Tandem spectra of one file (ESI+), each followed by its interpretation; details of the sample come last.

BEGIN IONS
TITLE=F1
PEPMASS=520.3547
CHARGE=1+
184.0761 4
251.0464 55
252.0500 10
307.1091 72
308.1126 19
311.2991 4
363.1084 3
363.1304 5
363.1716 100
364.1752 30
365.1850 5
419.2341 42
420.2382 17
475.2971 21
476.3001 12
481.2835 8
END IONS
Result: [M+NH4]+ of C30H47O4P; best candidate, uncertain: bis(2,4-ditert-butylphenyl) ethyl phosphate, CCOP(=O)(Oc1ccc(C(C)(C)C)cc1C(C)(C)C)Oc1ccc(C(C)(C)C)cc1C(C)(C)C. (p = 0.67). Retention time: 6.1 min.
Possible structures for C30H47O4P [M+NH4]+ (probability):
  bis(2,4-ditert-butylphenyl) ethyl phosphate, CCOP(=O)(Oc1ccc(C(C)(C)C)cc1C(C)(C)C)Oc1ccc(C(C)(C)C)cc1C(C)(C)C 0.67
  not listed 0.33
Peak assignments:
  251.0464 C12H12O4P+
  307.1091 C16H20O4P+
  363.1716 C20H28O4P+
  419.2341 C24H36O4P+
  475.2971 C28H44O4P+ (loss of C2H7N)

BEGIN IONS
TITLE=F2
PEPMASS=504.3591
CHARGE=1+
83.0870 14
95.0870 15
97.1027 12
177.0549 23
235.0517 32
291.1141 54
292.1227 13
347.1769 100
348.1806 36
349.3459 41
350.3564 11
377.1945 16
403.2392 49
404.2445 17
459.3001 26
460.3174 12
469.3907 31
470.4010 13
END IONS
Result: Best ion formula, uncertain: C32H46N3O2+. (p = 0.81). Retention time: 6.1 min.
Peak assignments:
  291.1141 C18H15N2O2+
  292.1227 C18H16N2O2+•
  347.1769 C22H23N2O2+
  403.2392 C26H31N2O2+
  459.3001 C30H39N2O2+ (loss of C2H7N)

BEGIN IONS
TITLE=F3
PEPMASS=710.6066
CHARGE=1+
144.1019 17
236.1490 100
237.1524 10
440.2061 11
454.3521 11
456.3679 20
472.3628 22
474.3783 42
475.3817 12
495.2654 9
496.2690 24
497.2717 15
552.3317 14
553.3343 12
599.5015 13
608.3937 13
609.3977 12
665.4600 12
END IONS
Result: No confident formula. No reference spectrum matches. Retention time: 6.0 min.

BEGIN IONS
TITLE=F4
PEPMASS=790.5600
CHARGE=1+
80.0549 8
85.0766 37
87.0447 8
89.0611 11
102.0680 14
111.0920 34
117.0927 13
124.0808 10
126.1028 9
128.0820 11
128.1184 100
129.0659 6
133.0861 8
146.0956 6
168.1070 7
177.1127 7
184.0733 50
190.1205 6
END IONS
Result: Best ion formula, uncertain: C42H81NO10P+. A better scan would help confirm this. Retention time: 6.0 min.

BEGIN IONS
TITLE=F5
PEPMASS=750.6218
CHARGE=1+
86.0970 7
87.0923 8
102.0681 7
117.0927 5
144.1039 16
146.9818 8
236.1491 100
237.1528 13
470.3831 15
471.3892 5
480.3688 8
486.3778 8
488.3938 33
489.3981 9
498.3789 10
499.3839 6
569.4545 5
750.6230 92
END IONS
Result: By mass alone: 87.0923 C4H11N2+, 86.0970 C5H12N+. No confident formula. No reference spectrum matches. Retention time: 6.1 min.

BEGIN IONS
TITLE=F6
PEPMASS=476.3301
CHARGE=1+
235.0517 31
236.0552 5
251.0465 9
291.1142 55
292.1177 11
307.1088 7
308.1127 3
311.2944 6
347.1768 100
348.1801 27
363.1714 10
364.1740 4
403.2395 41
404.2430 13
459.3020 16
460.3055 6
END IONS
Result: [M+NH4]+ of C28H43O3P; best candidate, uncertain: bis(2,4-ditert-butylphenyl) hydrogen phosphite, CC(C)(C)c1ccc(OP(O)Oc2ccc(C(C)(C)C)cc2C(C)(C)C)c(C(C)(C)C)c1. (p = 0.58). Retention time: 6.1 min.
Possible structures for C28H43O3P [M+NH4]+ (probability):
  bis(2,4-ditert-butylphenyl) hydrogen phosphite, CC(C)(C)c1ccc(OP(O)Oc2ccc(C(C)(C)C)cc2C(C)(C)C)c(C(C)(C)C)c1 0.58
  not listed 0.42
Peak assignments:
  235.0517 C12H12O3P+
  291.1142 C16H20O3P+
  347.1768 C20H28O3P+
  403.2395 C24H36O3P+ (loss of C4H11N)
  459.3020 C28H44O3P+ (loss of NH3)

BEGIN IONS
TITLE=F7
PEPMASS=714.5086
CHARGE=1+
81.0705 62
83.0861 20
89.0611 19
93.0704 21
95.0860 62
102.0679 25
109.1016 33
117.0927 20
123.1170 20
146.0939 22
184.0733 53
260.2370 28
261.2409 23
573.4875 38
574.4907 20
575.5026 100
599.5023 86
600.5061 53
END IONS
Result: Best ion formula, uncertain: C39H73NO8P+. (p = 0.83). Retention time: 6.1 min.
Peak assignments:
  81.0705 C6H9+
  83.0861 C6H11+
  93.0704 C7H9+
  95.0860 C7H11+
  109.1016 C8H13+
  123.1170 C9H15+
  184.0733 C5H15NO4P+
  260.2370 C18H30N+
  573.4875 C37H65O4+
  575.5026 C37H67O4+

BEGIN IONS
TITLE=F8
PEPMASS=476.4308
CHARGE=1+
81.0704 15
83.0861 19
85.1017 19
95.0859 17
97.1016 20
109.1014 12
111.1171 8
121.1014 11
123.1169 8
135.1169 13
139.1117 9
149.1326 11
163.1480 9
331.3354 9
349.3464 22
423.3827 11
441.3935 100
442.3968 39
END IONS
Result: Best ion formula, uncertain: C27H58NO5+. This ion alone may not settle the call. (p = 0.86). Retention time: 5.9 min.
Peak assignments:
  81.0704 C6H9+
  83.0861 C6H11+
  85.1017 C6H13+
  95.0859 C7H11+
  97.1016 C7H13+
  109.1014 C8H13+
  111.1171 C8H15+
  121.1014 C9H13+
  123.1169 C9H15+
  135.1169 C10H15+
  139.1117 C9H15O+
  149.1326 C11H17+
  163.1480 C12H19+
  331.3354 C24H43+
  349.3464 C24H45O+
  423.3827 C27H51O3+ (loss of 2 H2O + NH3)
  441.3935 C27H53O4+ (loss of H2O + NH3)

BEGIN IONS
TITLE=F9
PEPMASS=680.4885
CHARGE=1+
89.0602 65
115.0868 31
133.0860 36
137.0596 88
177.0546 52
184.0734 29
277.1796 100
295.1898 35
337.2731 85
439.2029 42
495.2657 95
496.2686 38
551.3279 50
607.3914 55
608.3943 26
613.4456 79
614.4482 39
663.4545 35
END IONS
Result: By mass alone: 115.0868 C5H11N2O+, 89.0602 C4H9O2+. Possible markers: 89.0602 (polyethylene glycol unit). No confident formula. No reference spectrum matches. Retention time: 6.1 min.

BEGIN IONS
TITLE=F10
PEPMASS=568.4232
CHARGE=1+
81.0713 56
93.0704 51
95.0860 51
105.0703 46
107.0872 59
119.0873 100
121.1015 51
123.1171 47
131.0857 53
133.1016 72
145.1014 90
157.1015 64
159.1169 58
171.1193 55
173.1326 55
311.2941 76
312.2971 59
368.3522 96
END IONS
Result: By mass alone: 173.1326 C13H17+, 159.1169 C12H15+, 157.1015 C12H13+, 145.1014 C11H13+, 133.1016 C10H13+, 131.0857 C10H11+, 123.1171 C9H15+, 121.1015 C9H13+, 105.0703 C8H9+, 95.0860 C7H11+, 93.0704 C7H9+. No confident formula. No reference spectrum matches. Retention time: 6.1 min.

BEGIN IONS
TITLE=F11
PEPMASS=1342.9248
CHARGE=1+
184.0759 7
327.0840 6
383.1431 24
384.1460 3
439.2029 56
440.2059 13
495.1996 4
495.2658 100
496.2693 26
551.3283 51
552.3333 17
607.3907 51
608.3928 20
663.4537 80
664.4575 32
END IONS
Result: Best ion formula, uncertain: C84H130NO8P2+. This ion alone may not settle the call. Some main peaks are unassigned, so the spectrum may be mixed. Retention time: 6.0 min.

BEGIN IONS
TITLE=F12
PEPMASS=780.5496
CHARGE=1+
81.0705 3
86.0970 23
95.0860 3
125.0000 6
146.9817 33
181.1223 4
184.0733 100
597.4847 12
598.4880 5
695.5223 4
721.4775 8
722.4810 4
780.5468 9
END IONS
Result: Likely the lipid PC 36:5 (C44H78NO8P, [M+H]+). (p = 0.81). Retention time: 6.1 min.
Peak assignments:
  86.0970 C5H12N+
  125.0000 C2H6O4P+
  184.0733 C5H15NO4P+
  597.4847 C32H70O7P+
  722.4810 C40H69NO8P+ (loss of C4H10)
  780.5468 C44H79NO8P+ precursor

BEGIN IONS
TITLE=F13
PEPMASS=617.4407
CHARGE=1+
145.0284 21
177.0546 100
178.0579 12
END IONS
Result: [M+H]+ of C37H60O7; a weak lead is COc1cc(C=CC(=O)OCC2COC(=O)CCCCCCCCCCCCCCCCCCCCCCCO2)ccc1O or something close to it. (p = 0.51). Retention time: 6.1 min.
Possible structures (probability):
  COc1cc(C=CC(=O)OCC2COC(=O)CCCCCCCCCCCCCCCCCCCCCCCO2)ccc1O as [M+H]+ 0.32
  COc1cc(C=CC(=O)OCCCCCCCCCCCCCCCCCCCCCCCC(=O)OCC(O)CO)ccc1O as [M+H-H2O]+ 0.09
  not listed 0.59
Peak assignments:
  145.0284 C9H5O2+
  177.0546 C10H9O3+

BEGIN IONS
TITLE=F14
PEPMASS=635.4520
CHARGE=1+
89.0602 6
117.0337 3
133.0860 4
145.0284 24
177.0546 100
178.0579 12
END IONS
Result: [M+H]+ of C37H62O8; a weak lead is COc1cc(C=CC(=O)OCCCCCCCCCCCCCCCCCCCCCCCC(=O)OCC(O)CO)ccc1O or something close to it. Likely class: Cinnamic acids and derivatives. (p = 0.52). Retention time: 6.2 min.
Possible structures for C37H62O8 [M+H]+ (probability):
  COc1cc(C=CC(=O)OCCCCCCCCCCCCCCCCCCCCCCCC(=O)OCC(O)CO)ccc1O 0.52
  not listed 0.48
Peak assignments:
  145.0284 C9H5O2+
  177.0546 C10H9O3+

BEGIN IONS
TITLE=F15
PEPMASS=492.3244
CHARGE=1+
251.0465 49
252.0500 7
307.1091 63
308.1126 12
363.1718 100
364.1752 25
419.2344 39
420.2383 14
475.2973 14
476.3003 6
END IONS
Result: [M+NH4]+ of C28H43O4P; best candidate, uncertain: bis(2,4-ditert-butylphenyl) hydrogen phosphate, CC(C)(C)c1ccc(OP(=O)(O)Oc2ccc(C(C)(C)C)cc2C(C)(C)C)c(C(C)(C)C)c1. (p = 0.64). Retention time: 6.1 min.
Possible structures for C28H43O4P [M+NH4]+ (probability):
  bis(2,4-ditert-butylphenyl) hydrogen phosphate, CC(C)(C)c1ccc(OP(=O)(O)Oc2ccc(C(C)(C)C)cc2C(C)(C)C)c(C(C)(C)C)c1 0.64
  bis(2,6-ditert-butylphenyl) hydrogen phosphate, CC(C)(C)c1cccc(C(C)(C)C)c1OP(=O)(O)Oc1c(C(C)(C)C)cccc1C(C)(C)C 0.04
  bis(3,5-ditert-butylphenyl) hydrogen phosphate, CC(C)(C)c1cc(OP(=O)(O)Oc2cc(C(C)(C)C)cc(C(C)(C)C)c2)cc(C(C)(C)C)c1 0.03
  not listed 0.29
Peak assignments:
  251.0465 C12H12O4P+
  307.1091 C16H20O4P+
  363.1718 C20H28O4P+
  419.2344 C24H36O4P+ (loss of C4H11N)
  475.2973 C28H44O4P+ (loss of NH3)

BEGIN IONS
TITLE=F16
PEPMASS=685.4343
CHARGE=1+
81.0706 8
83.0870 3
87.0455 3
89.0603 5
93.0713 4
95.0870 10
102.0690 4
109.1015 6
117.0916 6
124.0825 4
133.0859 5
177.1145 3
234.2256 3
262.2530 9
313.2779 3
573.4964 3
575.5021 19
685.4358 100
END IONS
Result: Best ion formula, uncertain: C42H63NaO4P+. This ion alone may not settle the call. Retention time: 6.1 min.

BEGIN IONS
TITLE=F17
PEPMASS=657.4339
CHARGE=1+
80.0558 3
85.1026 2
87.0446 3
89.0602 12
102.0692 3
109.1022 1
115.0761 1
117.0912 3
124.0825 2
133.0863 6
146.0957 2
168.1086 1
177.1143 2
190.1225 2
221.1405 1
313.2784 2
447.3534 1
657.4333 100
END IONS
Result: [M+Na]+ of C37H62O8; a weak lead is COc1cc(C=CC(=O)OCCCCCCCCCCCCCCCCCCCCCCCC(=O)OCC(O)CO)ccc1O or something close to it. Likely class: Cinnamic acids and derivatives. This ion alone may not settle the call. (p = 0.51). Retention time: 6.1 min.
Peak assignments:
  87.0446 C4H7O2+
  109.1022 C8H13+
  115.0761 C6H11O2+
  117.0912 C6H13O2+
  657.4333 C37H62NaO8+ precursor

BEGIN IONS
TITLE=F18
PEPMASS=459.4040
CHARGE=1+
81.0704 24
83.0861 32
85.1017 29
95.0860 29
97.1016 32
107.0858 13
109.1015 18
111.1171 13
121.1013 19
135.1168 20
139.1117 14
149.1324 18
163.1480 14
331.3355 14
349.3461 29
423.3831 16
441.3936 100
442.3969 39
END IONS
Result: A weak lead: MG 24:0;O, C27H54O5, [M+H]+. (p = 0.65). Retention time: 6.0 min.
Peak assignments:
  81.0704 C6H9+
  83.0861 C6H11+
  85.1017 C6H13+
  95.0860 C7H11+
  97.1016 C7H13+
  107.0858 C8H11+
  109.1015 C8H13+
  111.1171 C8H15+
  121.1013 C9H13+
  135.1168 C10H15+
  139.1117 C9H15O+
  149.1324 C11H17+
  163.1480 C12H19+
  331.3355 C24H43+
  349.3461 C24H45O+
  423.3831 C27H51O3+ (loss of 2 H2O)
  441.3936 C27H53O4+ (loss of H2O)

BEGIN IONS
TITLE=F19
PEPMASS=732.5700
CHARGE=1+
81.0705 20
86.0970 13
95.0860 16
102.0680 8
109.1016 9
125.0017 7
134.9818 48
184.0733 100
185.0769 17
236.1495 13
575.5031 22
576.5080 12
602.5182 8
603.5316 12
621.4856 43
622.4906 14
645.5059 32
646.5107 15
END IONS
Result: By mass alone: 109.1016 C8H13+, 95.0860 C7H11+, 86.0970 C5H12N+, 81.0705 C6H9+. No confident formula. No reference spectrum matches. Retention time: 6.1 min.

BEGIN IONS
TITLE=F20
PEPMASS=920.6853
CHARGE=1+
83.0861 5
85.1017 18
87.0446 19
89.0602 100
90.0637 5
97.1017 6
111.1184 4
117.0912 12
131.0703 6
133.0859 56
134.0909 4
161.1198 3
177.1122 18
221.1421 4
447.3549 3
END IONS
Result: [M+NH4]+ of C46H94O16; a weak lead is CCCCCCCCCCCCCCCCOCCOCCOCCOCCOCCOCCOCCOCCOCCOCCOCCOCCOCCOCCOCCO or something close to it. (p = 0.51). Retention time: 5.9 min.
Possible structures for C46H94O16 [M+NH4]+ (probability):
  CCCCCCCCCCCCCCCCOCCOCCOCCOCCOCCOCCOCCOCCOCCOCCOCCOCCOCCOCCOCCO 0.37
  not listed 0.63
Peak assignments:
  83.0861 C6H11+
  85.1017 C6H13+
  87.0446 C4H7O2+
  89.0602 C4H9O2+
  97.1017 C7H13+
  117.0912 C6H13O2+
  131.0703 C6H11O3+
  133.0859 C6H13O3+
  177.1122 C8H17O4+

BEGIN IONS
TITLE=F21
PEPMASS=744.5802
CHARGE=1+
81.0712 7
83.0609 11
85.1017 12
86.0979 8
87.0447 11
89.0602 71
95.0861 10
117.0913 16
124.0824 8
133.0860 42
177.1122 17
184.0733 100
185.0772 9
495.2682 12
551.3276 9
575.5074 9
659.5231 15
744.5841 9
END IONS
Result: By mass alone: 117.0913 C6H13O2+, 95.0861 C7H11+, 89.0602 C4H9O2+, 87.0447 C4H7O2+, 85.1017 C6H13+, 83.0609 C4H7N2+. Possible markers: 89.0602 (polyethylene glycol unit). No confident formula. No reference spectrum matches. Retention time: 6.0 min.

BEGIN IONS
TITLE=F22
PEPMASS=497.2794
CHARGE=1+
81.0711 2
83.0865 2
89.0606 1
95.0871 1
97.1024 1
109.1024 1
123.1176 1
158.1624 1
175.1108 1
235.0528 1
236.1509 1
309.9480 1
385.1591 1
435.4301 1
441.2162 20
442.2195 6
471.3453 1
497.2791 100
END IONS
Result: Likely formula C28H43O4P ([M+Na]+, ion C28H43NaO4P+). Likely class: Organic phosphoric acids and derivatives. This ion alone may not settle the call. (p = 0.84). Retention time: 6.1 min.
Peak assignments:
  81.0711 C6H9+
  83.0865 C6H11+
  109.1024 C8H13+
  123.1176 C9H15+
  441.2162 C24H35NaO4P+ (loss of C4H8)
  497.2791 C28H43NaO4P+ precursor

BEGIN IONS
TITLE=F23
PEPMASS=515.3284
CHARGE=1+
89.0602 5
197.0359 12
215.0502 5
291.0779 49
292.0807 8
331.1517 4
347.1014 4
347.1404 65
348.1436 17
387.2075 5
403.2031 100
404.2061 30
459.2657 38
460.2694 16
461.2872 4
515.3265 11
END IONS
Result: Likely formula C31H47O4P ([M+H]+, ion C31H48O4P+). (p = 0.89). Retention time: 6.0 min.
Possible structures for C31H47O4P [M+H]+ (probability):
  CC(=O)CP(=O)(Oc1ccc(C(C)(C)C)cc1C(C)(C)C)Oc1ccc(C(C)(C)C)cc1C(C)(C)C (in silico) 0.06
  CC(C)(C)c1cc2c(c(C(C)(C)C)c1)OP(=O)(O)Oc1c(cc(C(C)(C)C)cc1C(C)(C)C)CCC2 0.06
  not listed 0.88
Peak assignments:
  197.0359 C9H10O3P+
  291.0779 C15H16O4P+
  347.1404 C19H24O4P+
  387.2075 C23H32O3P+
  403.2031 C23H32O4P+
  459.2657 C27H40O4P+ (loss of C4H8)
  515.3265 C31H48O4P+ precursor

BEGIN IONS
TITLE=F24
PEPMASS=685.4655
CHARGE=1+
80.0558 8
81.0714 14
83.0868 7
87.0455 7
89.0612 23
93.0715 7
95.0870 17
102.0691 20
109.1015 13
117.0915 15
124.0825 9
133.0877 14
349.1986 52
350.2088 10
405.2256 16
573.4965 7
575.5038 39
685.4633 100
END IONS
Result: By mass alone: 117.0915 C6H13O2+, 109.1015 C8H13+. No confident formula. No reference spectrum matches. Retention time: 6.2 min.

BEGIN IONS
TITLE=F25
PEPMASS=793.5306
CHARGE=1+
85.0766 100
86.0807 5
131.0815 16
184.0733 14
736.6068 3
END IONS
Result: By mass alone: 131.0815 C5H11N2O2+, 85.0766 C4H9N2+. No confident formula. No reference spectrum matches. Retention time: 6.0 min.

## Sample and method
Source: Zea mays
Acquired on: Q-Exactive
Sample: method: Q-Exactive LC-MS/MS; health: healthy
Data set: 3D-Maize I
Keywords: Maize, Metabolomics, LC-MS/MS
